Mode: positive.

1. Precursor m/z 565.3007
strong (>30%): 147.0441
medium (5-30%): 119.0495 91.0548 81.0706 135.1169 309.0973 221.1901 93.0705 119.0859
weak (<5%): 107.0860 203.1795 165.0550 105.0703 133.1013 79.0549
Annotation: C30H45O10+; most likely C30H44O10 as [M+H]+. No structure assigned. Estimated probability 0.85. CE 27.5.
Assigned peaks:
  309.0973 = C15H17O7+
  221.1901 = C15H25O+
  203.1795 = C15H23+
  165.0550 = C9H9O3+
  147.0441 = C9H7O2+
  135.1169 = C10H15+
  133.1013 = C10H13+
  119.0859 = C9H11+
  119.0495 = C8H7O+
  107.0860 = C8H11+
  105.0703 = C8H9+
  93.0705 = C7H9+
  91.0548 = C7H7+
  81.0706 = C6H9+
  79.0549 = C6H7+

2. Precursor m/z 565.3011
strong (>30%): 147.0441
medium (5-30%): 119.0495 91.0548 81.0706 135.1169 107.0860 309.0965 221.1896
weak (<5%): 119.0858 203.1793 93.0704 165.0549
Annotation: C30H45O10+; most likely C30H44O10 as [M+H]+. No structure assigned. Estimated probability 0.85. CE 27.5.
Assigned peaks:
  309.0965 = C15H17O7+
  221.1896 = C15H25O+
  203.1793 = C15H23+
  165.0549 = C9H9O3+
  147.0441 = C9H7O2+
  135.1169 = C10H15+
  119.0858 = C9H11+
  119.0495 = C8H7O+
  107.0860 = C8H11+
  93.0704 = C7H9+
  91.0548 = C7H7+
  81.0706 = C6H9+

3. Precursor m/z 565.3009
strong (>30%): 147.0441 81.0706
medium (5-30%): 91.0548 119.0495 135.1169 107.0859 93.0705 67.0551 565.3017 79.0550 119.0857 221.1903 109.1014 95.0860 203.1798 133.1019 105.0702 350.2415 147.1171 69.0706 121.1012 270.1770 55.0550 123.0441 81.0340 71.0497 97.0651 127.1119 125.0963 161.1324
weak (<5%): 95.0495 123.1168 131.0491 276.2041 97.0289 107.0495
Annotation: C30H45O10+; most likely C30H44O10 as [M+H]+. No structure assigned. Estimated probability 0.85. CE 27.5.
Assigned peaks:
  565.3017 = C30H45O10+ precursor
  221.1903 = C15H25O+
  203.1798 = C15H23+
  161.1324 = C12H17+
  147.1171 = C11H15+
  147.0441 = C9H7O2+
  135.1169 = C10H15+
  133.1019 = C10H13+
  131.0491 = C9H7O+
  127.1119 = C8H15O+
  125.0963 = C8H13O+
  123.1168 = C9H15+
  123.0441 = C7H7O2+
  121.1012 = C9H13+
  119.0857 = C9H11+
  119.0495 = C8H7O+
  109.1014 = C8H13+
  107.0859 = C8H11+
  107.0495 = C7H7O+
  105.0702 = C8H9+
  97.0651 = C6H9O+
  97.0289 = C5H5O2+
  95.0860 = C7H11+
  95.0495 = C6H7O+
  93.0705 = C7H9+
  91.0548 = C7H7+
  81.0706 = C6H9+
  81.0340 = C5H5O+
  79.0550 = C6H7+
  71.0497 = C4H7O+
  69.0706 = C5H9+
  67.0551 = C5H7+
  55.0550 = C4H7+

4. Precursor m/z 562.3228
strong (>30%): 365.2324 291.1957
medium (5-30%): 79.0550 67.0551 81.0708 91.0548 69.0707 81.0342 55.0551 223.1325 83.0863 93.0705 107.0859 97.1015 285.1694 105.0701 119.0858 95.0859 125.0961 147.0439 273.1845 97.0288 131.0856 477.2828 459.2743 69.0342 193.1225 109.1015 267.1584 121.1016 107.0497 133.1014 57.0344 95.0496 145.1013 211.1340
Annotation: C27H48NO11+; most likely C27H44O11 as [M+NH4]+. No structure assigned. Estimated probability 0.87. CE 27.5.
Assigned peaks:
  365.2324 = C21H33O5+ (loss of C6H15NO6)
  291.1957 = C18H27O3+
  285.1694 = C15H25O5+
  273.1845 = C18H25O2+
  267.1584 = C15H23O4+
  223.1325 = C13H19O3+
  211.1340 = C12H19O3+
  193.1225 = C12H17O2+
  147.0439 = C9H7O2+
  145.1013 = C11H13+
  133.1014 = C10H13+
  131.0856 = C10H11+
  125.0961 = C8H13O+
  121.1016 = C9H13+
  119.0858 = C9H11+
  109.1015 = C8H13+
  107.0859 = C8H11+
  107.0497 = C7H7O+
  105.0701 = C8H9+
  97.1015 = C7H13+
  97.0288 = C5H5O2+
  95.0859 = C7H11+
  95.0496 = C6H7O+
  93.0705 = C7H9+
  91.0548 = C7H7+
  83.0863 = C6H11+
  81.0708 = C6H9+
  81.0342 = C5H5O+
  79.0550 = C6H7+
  69.0707 = C5H9+
  69.0342 = C4H5O+
  67.0551 = C5H7+
  57.0344 = C3H5O+
  55.0551 = C4H7+

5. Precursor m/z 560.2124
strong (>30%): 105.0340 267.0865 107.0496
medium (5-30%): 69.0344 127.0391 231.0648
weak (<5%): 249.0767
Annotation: C28H34NO11+; most likely C28H30O11 as [M+NH4]+. No structure assigned. Estimated probability 0.72. CE 27.5.
Possible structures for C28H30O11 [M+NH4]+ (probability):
  Bruceanol A, COC(=O)C12OCC34C(CC5C(C)=CC(=O)C(O)C5(C)C3C(O)C1O)OC(=O)C(OC(=O)c1ccccc1)C24: 0.10
  not listed: 0.90
Assigned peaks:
  267.0865 = C13H15O6+
  249.0767 = C13H13O5+
  231.0648 = C13H11O4+
  127.0391 = C6H7O3+
  107.0496 = C7H7O+
  105.0340 = C7H5O+
  69.0344 = C4H5O+

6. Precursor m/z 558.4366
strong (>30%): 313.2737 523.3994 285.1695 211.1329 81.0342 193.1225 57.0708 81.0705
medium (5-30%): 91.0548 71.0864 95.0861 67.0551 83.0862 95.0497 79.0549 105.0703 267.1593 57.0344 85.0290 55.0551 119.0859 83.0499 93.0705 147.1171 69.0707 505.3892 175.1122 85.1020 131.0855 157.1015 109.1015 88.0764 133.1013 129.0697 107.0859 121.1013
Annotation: Ion formula probably C31H60NO7+. CE 27.5.
Assigned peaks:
  523.3994 = C31H55O6+ (loss of H2O + NH3)
  505.3892 = C31H53O5+ (loss of 2 H2O + NH3)
  313.2737 = C19H37O3+
  285.1695 = C15H25O5+
  267.1593 = C15H23O4+
  211.1329 = C12H19O3+
  193.1225 = C12H17O2+
  175.1122 = C12H15O+
  157.1015 = C12H13+
  147.1171 = C11H15+
  133.1013 = C10H13+
  131.0855 = C10H11+
  129.0697 = C10H9+
  121.1013 = C9H13+
  119.0859 = C9H11+
  109.1015 = C8H13+
  107.0859 = C8H11+
  105.0703 = C8H9+
  95.0861 = C7H11+
  95.0497 = C6H7O+
  93.0705 = C7H9+
  91.0548 = C7H7+
  85.1020 = C6H13+
  85.0290 = C4H5O2+
  83.0862 = C6H11+
  83.0499 = C5H7O+
  81.0705 = C6H9+
  81.0342 = C5H5O+
  79.0549 = C6H7+
  71.0864 = C5H11+
  69.0707 = C5H9+
  67.0551 = C5H7+
  57.0708 = C4H9+
  57.0344 = C3H5O+
  55.0551 = C4H7+

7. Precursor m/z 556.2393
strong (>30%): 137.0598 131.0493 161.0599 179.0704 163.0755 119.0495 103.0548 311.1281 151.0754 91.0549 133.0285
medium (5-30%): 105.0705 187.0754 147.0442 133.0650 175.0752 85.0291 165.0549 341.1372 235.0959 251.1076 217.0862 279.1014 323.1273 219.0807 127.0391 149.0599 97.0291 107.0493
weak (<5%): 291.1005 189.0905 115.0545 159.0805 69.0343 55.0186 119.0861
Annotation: [M+NH4]+ of C26H34O12; a weak lead is COc1cc(C(OC2OC(CO)C(O)C(O)C2O)C(CO)Oc2ccc(C=CCO)cc2OC)ccc1O or something close to it. Estimated probability 0.53. CE 27.5.
Possible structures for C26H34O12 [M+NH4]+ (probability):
  Citrusin A, COc1cc(C=CCO)ccc1OC(CO)C(O)c1ccc(OC2OC(CO)C(O)C(O)C2O)c(OC)c1: 0.30
  COc1ccc(C(OC2OC(CO)C(O)C(O)C2O)C(CO)Oc2ccc(C=CCO)cc2OC)cc1O: 0.13
  COc1cc(C(OC2OC(CO)C(O)C(O)C2O)C(CO)Oc2ccc(C=CCO)cc2OC)ccc1O: 0.11
  COc1cc(C(O)C(CO)Oc2ccc(C=CCOC3OC(CO)C(O)C(O)C3O)cc2OC)ccc1O: 0.07
  COc1cc(C(O)C(COC2OC(CO)C(O)C(O)C2O)Oc2ccc(C=CCO)cc2OC)ccc1O: 0.07
  not listed: 0.32
Assigned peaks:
  279.1014 = C18H15O3+
  251.1076 = C17H15O2+
  235.0959 = C13H15O4+
  219.0807 = C16H11O+
  217.0862 = C13H13O3+
  189.0905 = C12H13O2+
  187.0754 = C12H11O2+
  179.0704 = C10H11O3+
  175.0752 = C11H11O2+
  165.0549 = C9H9O3+
  163.0755 = C10H11O2+
  161.0599 = C10H9O2+
  159.0805 = C11H11O+
  151.0754 = C9H11O2+
  149.0599 = C9H9O2+
  147.0442 = C9H7O2+
  137.0598 = C8H9O2+
  133.0650 = C9H9O+
  133.0285 = C8H5O2+
  131.0493 = C9H7O+
  127.0391 = C6H7O3+
  119.0861 = C9H11+
  119.0495 = C8H7O+
  115.0545 = C9H7+
  107.0493 = C7H7O+
  105.0705 = C8H9+
  103.0548 = C8H7+
  97.0291 = C5H5O2+
  91.0549 = C7H7+
  85.0291 = C4H5O2+
  69.0343 = C4H5O+
  55.0186 = C3H3O+

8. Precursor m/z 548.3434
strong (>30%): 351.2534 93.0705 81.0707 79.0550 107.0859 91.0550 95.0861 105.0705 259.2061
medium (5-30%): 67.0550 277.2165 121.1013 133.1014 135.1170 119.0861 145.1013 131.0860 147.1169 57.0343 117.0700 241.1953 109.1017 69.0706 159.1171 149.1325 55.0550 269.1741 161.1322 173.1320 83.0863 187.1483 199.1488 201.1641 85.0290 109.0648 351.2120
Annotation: A weak lead: MGMG 18:3;O, C27H46O10, [M+NH4]+. Estimated probability 0.55. CE 27.5.
Assigned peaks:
  351.2534 = C21H35O4+ (loss of C6H15NO6)
  277.2165 = C18H29O2+
  269.1741 = C15H25O4+
  259.2061 = C18H27O+
  241.1953 = C18H25+
  201.1641 = C15H21+
  199.1488 = C15H19+
  187.1483 = C14H19+
  173.1320 = C13H17+
  161.1322 = C12H17+
  159.1171 = C12H15+
  149.1325 = C11H17+
  147.1169 = C11H15+
  145.1013 = C11H13+
  135.1170 = C10H15+
  133.1014 = C10H13+
  131.0860 = C10H11+
  121.1013 = C9H13+
  119.0861 = C9H11+
  117.0700 = C9H9+
  109.1017 = C8H13+
  109.0648 = C7H9O+
  107.0859 = C8H11+
  105.0705 = C8H9+
  95.0861 = C7H11+
  93.0705 = C7H9+
  91.0550 = C7H7+
  85.0290 = C4H5O2+
  83.0863 = C6H11+
  81.0707 = C6H9+
  79.0550 = C6H7+
  69.0706 = C5H9+
  67.0550 = C5H7+
  57.0343 = C3H5O+
  55.0550 = C4H7+

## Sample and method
Source given for the study: Salix chienii
Mass spectrometer: Q Exactive
Dataset: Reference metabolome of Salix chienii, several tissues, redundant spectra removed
